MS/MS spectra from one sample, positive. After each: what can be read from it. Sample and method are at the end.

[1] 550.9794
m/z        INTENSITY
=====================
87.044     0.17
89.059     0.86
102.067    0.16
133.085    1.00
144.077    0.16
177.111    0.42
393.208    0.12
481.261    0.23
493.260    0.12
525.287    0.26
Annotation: Low-mass fragments fit 89.059 C4H9O2+, 87.044 C4H7O2+. Commonly read as 89.059 (polyethylene glycol unit), though other structures fit. Retention 266 s.

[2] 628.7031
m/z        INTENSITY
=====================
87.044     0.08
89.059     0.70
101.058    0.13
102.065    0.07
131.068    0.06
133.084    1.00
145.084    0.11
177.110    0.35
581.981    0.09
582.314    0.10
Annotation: Low-mass fragments fit 102.065 C3H8N3O+, 89.059 C4H9O2+, 87.044 C4H7O2+. Commonly read as 89.059 (polyethylene glycol unit), though other structures fit. Retention 266 s.

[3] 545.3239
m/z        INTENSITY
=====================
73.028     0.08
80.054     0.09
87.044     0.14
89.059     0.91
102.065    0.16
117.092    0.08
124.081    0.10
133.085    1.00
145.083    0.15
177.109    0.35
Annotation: Low-mass fragments fit 89.059 C4H9O2+, 87.044 C4H7O2+, 73.028 C3H5O2+. Commonly read as 89.059 (polyethylene glycol unit), though other structures fit. Retention 266 s.

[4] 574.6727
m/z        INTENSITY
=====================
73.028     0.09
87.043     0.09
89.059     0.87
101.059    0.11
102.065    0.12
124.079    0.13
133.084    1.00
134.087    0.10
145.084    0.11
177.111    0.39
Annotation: Low-mass fragments fit 102.065 C3H8N3O+, 101.059 C5H9O2+, 89.059 C4H9O2+, 87.043 C4H7O2+, 73.028 C3H5O2+. Commonly read as 89.059 (polyethylene glycol unit), though other structures fit. Retention 268 s.

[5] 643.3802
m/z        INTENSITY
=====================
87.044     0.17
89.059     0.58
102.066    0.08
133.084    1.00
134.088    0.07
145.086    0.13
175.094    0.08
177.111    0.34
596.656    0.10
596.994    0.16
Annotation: Low-mass fragments fit 145.086 C7H13O3+, 102.066 C3H8N3O+, 89.059 C4H9O2+, 87.044 C4H7O2+. Commonly read as 89.059 (polyethylene glycol unit), though other structures fit. Retention 268 s.

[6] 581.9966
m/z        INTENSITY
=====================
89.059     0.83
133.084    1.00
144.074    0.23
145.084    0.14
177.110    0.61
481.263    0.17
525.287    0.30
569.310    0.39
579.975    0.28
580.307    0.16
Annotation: Low-mass fragments fit 89.059 C4H9O2+. Commonly read as 89.059 (polyethylene glycol unit), though other structures fit. Retention 269 s.

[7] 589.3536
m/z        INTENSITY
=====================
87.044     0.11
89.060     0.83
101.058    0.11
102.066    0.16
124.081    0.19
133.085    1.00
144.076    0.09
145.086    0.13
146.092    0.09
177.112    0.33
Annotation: Low-mass fragments fit 146.092 C5H12N3O2+, 102.066 C3H8N3O+, 89.060 C4H9O2+, 87.044 C4H7O2+. Commonly read as 89.060 (polyethylene glycol unit), though other structures fit. Retention 269 s.

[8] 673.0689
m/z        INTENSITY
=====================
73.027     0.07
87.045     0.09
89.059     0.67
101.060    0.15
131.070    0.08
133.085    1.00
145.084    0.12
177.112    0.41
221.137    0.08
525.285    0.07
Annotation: Low-mass fragments fit 131.070 C6H11O3+, 101.060 C5H9O2+, 89.059 C4H9O2+. Commonly read as 89.059 (polyethylene glycol unit), though other structures fit. Retention 270 s.

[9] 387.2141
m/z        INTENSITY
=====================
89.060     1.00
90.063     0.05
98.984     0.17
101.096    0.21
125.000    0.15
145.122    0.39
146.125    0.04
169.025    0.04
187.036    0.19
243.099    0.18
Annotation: Likely bis[2-(2-butoxyethoxy)ethyl] hydrogen phosphate, CCCCOCCOCCOP(=O)(O)OCCOCCOCCCC (C16H35O8P, [M+H]+). Retention 271 s.
Peaks:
m/z 89.060 C4H9O2+
m/z 98.984 H4O4P+
m/z 101.096 C6H13O+ (piece *CCOCCCC)
m/z 125.000 C2H6O4P+
m/z 145.122 C8H17O2+ (piece *CCOCCOCCCC)
m/z 169.025 C4H10O5P+
m/z 187.036 C4H12O6P+
m/z 243.099 C8H20O6P+ (piece *OP(=O)(O)OCCOCCOCCCC)
Structure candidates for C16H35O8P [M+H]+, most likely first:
bis[2-(2-butoxyethoxy)ethyl] hydrogen phosphate, CCCCOCCOCCOP(=O)(O)OCCOCCOCCCC: 0.70
not listed: 0.30

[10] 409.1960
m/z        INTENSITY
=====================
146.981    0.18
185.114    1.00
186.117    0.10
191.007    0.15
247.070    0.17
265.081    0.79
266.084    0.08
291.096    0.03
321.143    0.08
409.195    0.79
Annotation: Tentatively bis[2-(2-butoxyethoxy)ethyl] hydrogen phosphate, CCCCOCCOCCOP(=O)(O)OCCOCCOCCCC (C16H35O8P, [M+Na]+). Retention 271 s.
Peaks:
m/z 146.981 C2H5NaO4P+
m/z 185.114 C8H18NaO3+
m/z 191.007 C4H9NaO5P+
m/z 247.070 C8H17NaO5P+ (loss of C8H18O3)
m/z 265.081 C8H19NaO6P+ (loss of C8H16O2)
m/z 321.143 C12H27NaO6P+ (loss of C4H8O2)
m/z 409.195 precursor
Structure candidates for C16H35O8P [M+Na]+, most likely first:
bis[2-(2-butoxyethoxy)ethyl] hydrogen phosphate, CCCCOCCOCCOP(=O)(O)OCCOCCOCCCC: 0.69
not listed: 0.31

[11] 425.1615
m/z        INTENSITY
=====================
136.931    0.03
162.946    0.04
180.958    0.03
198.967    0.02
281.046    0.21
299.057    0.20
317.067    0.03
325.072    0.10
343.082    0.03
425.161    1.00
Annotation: Reads as metal adduct ion. Retention 272 s.

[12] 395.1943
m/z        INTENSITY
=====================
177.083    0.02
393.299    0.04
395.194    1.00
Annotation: Best ion formula, uncertain: C21H28N2NaO4+. A better scan would help confirm this. Retention 276 s.

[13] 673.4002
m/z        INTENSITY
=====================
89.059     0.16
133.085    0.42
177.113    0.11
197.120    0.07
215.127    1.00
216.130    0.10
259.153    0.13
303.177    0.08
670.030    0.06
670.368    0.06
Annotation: Best ion formula, uncertain: C31H61O15+. A better scan would help confirm this. Retention 278 s.
Peaks:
m/z 89.059 C4H9O2+
m/z 177.113 C8H17O4+
m/z 215.127 C11H19O4+
m/z 259.153 C13H23O5+
Structure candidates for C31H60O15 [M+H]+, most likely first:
C#CCOCCOCCOCCOCCOCCOCCOCCOCCOCCOCCOCCOCCOCCOCCO: 0.10
not listed: 0.90

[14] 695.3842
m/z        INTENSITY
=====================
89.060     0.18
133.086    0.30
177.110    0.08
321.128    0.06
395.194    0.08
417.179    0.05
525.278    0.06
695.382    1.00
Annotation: C31H60NaO15+; most likely C31H60O15 as [M+Na]+. No structure assigned. This ion alone may not settle the call. Retention 280 s.
Peaks:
m/z 89.060 C4H9O2+
m/z 695.382 precursor

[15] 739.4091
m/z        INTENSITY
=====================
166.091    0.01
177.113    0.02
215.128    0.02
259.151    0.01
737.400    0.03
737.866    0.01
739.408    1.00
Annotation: The ion is C33H64NaO16+. This ion alone may not settle the call. Retention 281 s.

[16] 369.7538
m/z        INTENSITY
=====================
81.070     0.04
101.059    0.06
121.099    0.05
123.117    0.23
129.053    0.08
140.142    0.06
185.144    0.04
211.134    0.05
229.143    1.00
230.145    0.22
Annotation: Low-mass fragments fit 123.117 C9H15+, 101.059 C5H9O2+. Retention 284 s.

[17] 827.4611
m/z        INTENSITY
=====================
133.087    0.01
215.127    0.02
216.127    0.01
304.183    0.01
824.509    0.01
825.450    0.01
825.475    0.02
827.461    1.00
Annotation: The ion is C37H72NaO18+. This ion alone may not settle the call. Retention 284 s.

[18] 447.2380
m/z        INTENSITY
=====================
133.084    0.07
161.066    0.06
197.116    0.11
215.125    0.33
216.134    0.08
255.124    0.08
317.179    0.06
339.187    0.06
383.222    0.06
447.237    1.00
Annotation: Neutral losses: CH2O2 + H2O to 383.222. Retention 286 s.

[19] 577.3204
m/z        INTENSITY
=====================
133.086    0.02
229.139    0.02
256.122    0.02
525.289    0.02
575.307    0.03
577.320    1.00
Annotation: C26H50NaO12+; most likely C26H50O12 as [M+Na]+. No structure assigned. This ion alone may not settle the call. Retention 286 s.

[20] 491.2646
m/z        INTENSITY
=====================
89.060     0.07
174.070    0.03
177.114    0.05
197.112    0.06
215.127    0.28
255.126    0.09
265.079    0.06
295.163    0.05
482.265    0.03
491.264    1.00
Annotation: Low-mass fragments fit 89.060 C4H9O2+. Commonly read as 89.060 (polyethylene glycol unit), though other structures fit. Retention 289 s.

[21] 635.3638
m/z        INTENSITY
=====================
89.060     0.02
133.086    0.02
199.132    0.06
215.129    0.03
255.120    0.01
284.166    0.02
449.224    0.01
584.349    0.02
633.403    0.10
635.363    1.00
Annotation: Low-mass fragments fit 89.060 C4H9O2+. Commonly read as 89.060 (polyethylene glycol unit), though other structures fit. Retention 290 s.

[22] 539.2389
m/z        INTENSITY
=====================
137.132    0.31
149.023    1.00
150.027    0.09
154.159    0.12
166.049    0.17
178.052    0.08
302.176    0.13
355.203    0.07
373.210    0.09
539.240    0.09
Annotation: C29H35N2O8+; most likely C29H34N2O8 as [M+H]+. No structure assigned. Retention 293 s.
Peaks:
m/z 137.132 C10H17+
m/z 149.023 C8H5O3+
m/z 154.159 C10H20N+
m/z 166.049 C8H8NO3+
m/z 373.210 C21H29N2O4+ (loss of C8H6O4)
m/z 539.240 precursor

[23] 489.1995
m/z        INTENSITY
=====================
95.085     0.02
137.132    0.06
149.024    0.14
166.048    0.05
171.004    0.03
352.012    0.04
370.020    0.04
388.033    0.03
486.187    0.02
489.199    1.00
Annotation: C26H30N2NaO6+; most likely C26H30N2O6 as [M+Na]+. No structure assigned. This ion alone may not settle the call. Retention 296 s.
Peaks:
m/z 95.085 C7H11+
m/z 137.132 C10H17+
m/z 166.048 C8H8NO3+
m/z 171.004 C5H3N2O5+
m/z 489.199 precursor

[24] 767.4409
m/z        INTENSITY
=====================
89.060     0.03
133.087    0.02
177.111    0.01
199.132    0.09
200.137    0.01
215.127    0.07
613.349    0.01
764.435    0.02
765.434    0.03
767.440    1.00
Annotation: Low-mass fragments fit 89.060 C4H9O2+. Commonly read as 89.060 (polyethylene glycol unit), though other structures fit. Retention 297 s.

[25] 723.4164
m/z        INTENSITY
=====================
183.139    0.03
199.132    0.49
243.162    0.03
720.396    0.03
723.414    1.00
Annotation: Best ion formula, uncertain: C35H63O15+. A better scan would help confirm this. Retention 298 s.
Peaks:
m/z 199.132 C11H19O3+
m/z 723.414 precursor

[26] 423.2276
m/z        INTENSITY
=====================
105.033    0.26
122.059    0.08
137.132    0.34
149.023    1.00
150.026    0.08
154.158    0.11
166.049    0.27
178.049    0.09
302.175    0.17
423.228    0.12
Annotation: C25H31N2O4+; most likely C25H30N2O4 as [M+H]+. No structure assigned. Retention 315 s.
Peaks:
m/z 105.033 C7H5O+
m/z 122.059 C7H8NO+
m/z 137.132 C10H17+
m/z 149.023 C8H5O3+
m/z 154.158 C10H20N+
m/z 166.049 C8H8NO3+
m/z 178.049 C9H8NO3+
m/z 302.175 C18H24NO3+ (loss of C7H7NO)
m/z 423.228 precursor

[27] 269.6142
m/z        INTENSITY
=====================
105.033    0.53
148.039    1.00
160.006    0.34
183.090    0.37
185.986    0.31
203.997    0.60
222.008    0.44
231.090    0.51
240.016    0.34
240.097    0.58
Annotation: No annotation. Retention 318 s.

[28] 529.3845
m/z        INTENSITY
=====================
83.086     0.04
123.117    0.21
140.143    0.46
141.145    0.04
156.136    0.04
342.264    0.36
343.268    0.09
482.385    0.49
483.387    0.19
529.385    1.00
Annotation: Best ion formula, uncertain: C28H53N2O7+. Retention 323 s.
Peaks:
m/z 83.086 C6H11+
m/z 123.117 C9H15+
m/z 140.143 C9H18N+
m/z 342.264 C19H36NO4+ (loss of C9H17NO3)
m/z 529.385 precursor

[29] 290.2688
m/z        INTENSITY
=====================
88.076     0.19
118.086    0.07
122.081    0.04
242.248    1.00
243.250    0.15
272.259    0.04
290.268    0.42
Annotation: Best ion formula, uncertain: C16H36NO3+. Retention 325 s.
Peaks:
m/z 88.076 C4H10NO+
m/z 118.086 C5H12NO2+ (loss of C11H24O)
m/z 242.248 C15H32NO+ (loss of CH4O2)
m/z 290.268 precursor
Structure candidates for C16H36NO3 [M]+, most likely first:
dodecyl-hydroxy-bis(2-hydroxyethyl)azanium, CCCCCCCCCCCC[N+](O)(CCO)CCO: 0.43
not listed: 0.57

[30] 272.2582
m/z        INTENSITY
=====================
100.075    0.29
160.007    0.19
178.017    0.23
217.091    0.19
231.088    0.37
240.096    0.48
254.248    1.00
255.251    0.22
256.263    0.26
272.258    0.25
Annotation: The ion is C16H34NO2+. Much of the strong signal is not assigned to this ion. Retention 329 s.

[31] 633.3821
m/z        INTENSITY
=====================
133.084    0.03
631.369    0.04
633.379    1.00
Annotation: Best ion formula, uncertain: C40H49N4O3+. A better scan would help confirm this. Retention 334 s.

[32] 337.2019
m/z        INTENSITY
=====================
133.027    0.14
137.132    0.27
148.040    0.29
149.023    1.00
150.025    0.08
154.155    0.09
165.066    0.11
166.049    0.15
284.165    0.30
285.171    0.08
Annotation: Formula candidates: C19H29O5+ 0.24. Low-mass fragments fit 137.132 C10H17+. Retention 336 s.

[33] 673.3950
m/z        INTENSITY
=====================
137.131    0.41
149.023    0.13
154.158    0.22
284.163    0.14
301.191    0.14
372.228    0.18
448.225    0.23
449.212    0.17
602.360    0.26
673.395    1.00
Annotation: Best ion formula, uncertain: C39H53N4O6+. Retention 338 s.
Peaks:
m/z 137.131 C10H17+
m/z 149.023 C8H5O3+
m/z 154.158 C10H20N+
m/z 284.163 C18H22NO2+
m/z 301.191 C18H25N2O2+
m/z 372.228 C21H30N3O3+
m/z 448.225 C28H32O5+•
m/z 673.395 precursor

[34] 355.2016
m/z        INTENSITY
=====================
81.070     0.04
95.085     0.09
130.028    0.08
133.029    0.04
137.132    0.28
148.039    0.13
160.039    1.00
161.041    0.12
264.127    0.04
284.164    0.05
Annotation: Best ion formula, uncertain: C21H27N2O3+. Retention 339 s.
Peaks:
m/z 81.070 C6H9+
m/z 95.085 C7H11+
m/z 137.132 C10H17+
m/z 148.039 C8H6NO2+
m/z 160.039 C9H6NO2+ (loss of C12H21NO)
m/z 284.164 C18H22NO2+ (loss of C3H5NO)

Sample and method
Source given for the study: Marine Sediment
Instrument: impact
Study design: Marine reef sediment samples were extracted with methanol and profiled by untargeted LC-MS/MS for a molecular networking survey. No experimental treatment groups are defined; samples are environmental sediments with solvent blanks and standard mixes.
Material: marine reef sediment
Method: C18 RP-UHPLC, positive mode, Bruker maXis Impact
Extract: 50% methanol
Study: SEED Sediment Samples Dec 2018
Keywords: Marine Sediment, Reef, Soil
